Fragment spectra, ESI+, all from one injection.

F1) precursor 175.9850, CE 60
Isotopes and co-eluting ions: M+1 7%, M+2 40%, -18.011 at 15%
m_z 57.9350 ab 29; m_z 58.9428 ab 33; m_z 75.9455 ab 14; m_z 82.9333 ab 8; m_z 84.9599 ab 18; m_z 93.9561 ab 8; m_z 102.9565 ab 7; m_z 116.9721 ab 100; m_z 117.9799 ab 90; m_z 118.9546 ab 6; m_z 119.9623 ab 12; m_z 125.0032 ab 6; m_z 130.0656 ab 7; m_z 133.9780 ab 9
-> Reads as inorganic or metal-containing ion. Elutes at 9 s.

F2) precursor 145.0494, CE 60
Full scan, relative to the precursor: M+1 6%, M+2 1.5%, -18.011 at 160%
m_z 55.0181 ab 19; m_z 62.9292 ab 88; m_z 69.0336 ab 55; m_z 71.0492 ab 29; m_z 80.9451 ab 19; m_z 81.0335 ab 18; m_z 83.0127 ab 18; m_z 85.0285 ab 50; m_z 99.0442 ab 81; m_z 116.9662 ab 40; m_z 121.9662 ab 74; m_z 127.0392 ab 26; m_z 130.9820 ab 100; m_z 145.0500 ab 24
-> Losses from the precursor: H2O to 127.0392, CH2O2 to 99.0442, C2H4O2 to 85.0285, C2H2O3 to 71.0492. Fragment formulas: 99.0442 C5H7O2+, 85.0285 C4H5O2+, 71.0492 C4H7O+, 69.0336 C4H5O+. Ion formula C6H9O4+; adduct and structure open. Elutes at 11 s.

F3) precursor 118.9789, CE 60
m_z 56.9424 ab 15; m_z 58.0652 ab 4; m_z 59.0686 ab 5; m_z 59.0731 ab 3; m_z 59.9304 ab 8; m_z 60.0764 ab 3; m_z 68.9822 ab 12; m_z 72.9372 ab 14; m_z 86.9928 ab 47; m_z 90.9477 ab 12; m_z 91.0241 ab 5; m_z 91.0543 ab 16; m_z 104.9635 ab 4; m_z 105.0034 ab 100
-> No formula scored well. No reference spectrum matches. The spectrum may be mixed. Elutes at 17 s.

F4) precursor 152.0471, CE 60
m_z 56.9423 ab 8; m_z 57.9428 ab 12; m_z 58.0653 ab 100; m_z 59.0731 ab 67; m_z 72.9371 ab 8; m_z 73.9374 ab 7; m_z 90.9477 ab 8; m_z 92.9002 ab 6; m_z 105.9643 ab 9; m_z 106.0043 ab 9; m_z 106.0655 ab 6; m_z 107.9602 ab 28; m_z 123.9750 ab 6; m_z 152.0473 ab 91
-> No formula scored well. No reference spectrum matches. The spectrum may be mixed. Elutes at 17 s.

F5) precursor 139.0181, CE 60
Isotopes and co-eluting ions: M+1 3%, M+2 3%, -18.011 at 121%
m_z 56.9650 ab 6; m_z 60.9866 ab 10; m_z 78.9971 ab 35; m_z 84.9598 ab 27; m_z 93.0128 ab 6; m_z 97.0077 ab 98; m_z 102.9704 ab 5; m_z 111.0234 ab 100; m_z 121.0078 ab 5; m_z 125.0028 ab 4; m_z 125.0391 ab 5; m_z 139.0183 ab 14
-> Losses from the precursor: CO to 111.0234, C2H2O to 97.0077, C2H4O2 to 78.9971. No formula scored well. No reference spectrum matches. Elutes at 23 s.

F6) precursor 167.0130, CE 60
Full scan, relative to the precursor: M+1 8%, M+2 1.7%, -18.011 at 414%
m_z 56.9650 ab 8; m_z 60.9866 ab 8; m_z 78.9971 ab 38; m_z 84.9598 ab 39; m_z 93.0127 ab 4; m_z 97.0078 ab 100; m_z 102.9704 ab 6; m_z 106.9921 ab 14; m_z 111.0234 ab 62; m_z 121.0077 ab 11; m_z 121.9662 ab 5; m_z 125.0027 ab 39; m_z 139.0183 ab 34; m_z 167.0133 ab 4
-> Reads as calcium adduct ion (CaC5H7N2O2+). Elutes at 23 s.

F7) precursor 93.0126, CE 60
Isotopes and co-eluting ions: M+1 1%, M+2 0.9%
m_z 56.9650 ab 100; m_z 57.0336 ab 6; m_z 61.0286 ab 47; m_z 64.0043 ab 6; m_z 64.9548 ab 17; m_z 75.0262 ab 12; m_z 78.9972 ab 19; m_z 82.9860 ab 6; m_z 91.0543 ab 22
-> No formula scored well. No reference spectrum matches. Elutes at 24 s.

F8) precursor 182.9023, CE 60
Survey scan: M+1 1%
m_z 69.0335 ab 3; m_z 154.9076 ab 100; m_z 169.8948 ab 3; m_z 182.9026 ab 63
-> Reads as inorganic or metal-containing ion. Elutes at 24 s.

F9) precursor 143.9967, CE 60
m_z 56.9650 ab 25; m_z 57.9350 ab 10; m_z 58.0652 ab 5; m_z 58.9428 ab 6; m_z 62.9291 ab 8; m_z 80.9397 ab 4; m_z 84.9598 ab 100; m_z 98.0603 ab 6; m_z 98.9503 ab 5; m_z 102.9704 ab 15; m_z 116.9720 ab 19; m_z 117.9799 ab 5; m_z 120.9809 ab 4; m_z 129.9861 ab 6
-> Reads as inorganic or metal-containing ion. The spectrum may be mixed. Elutes at 26 s.

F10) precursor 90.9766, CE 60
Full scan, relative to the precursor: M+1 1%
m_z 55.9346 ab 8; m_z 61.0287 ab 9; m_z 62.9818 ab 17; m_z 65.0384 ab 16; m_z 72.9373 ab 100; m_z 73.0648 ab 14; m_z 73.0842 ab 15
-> Reads as inorganic or metal-containing ion. Elutes at 26 s.

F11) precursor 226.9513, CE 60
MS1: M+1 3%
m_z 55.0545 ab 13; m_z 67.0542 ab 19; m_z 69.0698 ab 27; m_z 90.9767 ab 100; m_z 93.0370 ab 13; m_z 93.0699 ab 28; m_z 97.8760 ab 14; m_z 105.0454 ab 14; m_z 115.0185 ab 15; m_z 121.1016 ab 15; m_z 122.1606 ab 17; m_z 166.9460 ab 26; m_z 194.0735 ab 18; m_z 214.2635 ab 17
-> No formula scored well. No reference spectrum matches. Elutes at 27 s.

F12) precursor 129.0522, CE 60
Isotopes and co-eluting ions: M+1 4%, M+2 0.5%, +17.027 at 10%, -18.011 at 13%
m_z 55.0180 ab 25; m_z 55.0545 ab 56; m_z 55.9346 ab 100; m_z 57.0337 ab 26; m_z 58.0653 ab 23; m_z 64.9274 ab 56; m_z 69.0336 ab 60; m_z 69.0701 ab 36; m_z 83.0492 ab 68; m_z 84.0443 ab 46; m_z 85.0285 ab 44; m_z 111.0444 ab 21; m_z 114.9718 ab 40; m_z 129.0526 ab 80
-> Assigned ions: 69.0336 C4H5O+, 57.0337 C3H5O+, 55.0545 C4H7+, 55.0180 C3H3O+. C4H10NaO3+; most likely C4H10O3 as [M+Na]+. No structure assigned. Elutes at 28 s.

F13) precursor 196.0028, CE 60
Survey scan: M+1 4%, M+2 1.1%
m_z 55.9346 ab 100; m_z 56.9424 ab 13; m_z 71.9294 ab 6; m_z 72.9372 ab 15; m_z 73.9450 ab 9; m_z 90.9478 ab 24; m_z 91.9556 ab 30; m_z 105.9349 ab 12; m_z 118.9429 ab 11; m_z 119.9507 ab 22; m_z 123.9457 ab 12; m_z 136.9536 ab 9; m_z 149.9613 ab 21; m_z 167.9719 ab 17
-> Reads as inorganic or metal-containing ion. Elutes at 32 s.

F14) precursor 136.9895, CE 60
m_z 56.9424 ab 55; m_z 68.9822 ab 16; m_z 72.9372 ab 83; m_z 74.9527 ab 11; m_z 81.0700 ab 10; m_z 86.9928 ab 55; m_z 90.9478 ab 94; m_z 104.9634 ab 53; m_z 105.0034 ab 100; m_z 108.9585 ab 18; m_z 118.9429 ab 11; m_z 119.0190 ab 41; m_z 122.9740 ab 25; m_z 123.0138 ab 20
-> Reads as iron adduct ion (FeC2H9O3+). The spectrum may be mixed. Elutes at 33 s.

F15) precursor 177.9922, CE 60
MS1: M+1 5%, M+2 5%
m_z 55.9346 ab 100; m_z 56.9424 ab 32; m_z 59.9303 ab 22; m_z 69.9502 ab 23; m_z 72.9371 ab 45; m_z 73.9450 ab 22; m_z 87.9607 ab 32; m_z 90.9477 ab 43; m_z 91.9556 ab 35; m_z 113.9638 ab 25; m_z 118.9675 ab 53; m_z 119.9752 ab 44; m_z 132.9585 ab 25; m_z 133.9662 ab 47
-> Reads as inorganic or metal-containing ion. Elutes at 40 s.

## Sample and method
MS platform: Thermo Q Exactive Orbitrap
Method: positive mode, data-dependent top5 MS2
Run type: standard
Material: cytokinin standard mix
Sample: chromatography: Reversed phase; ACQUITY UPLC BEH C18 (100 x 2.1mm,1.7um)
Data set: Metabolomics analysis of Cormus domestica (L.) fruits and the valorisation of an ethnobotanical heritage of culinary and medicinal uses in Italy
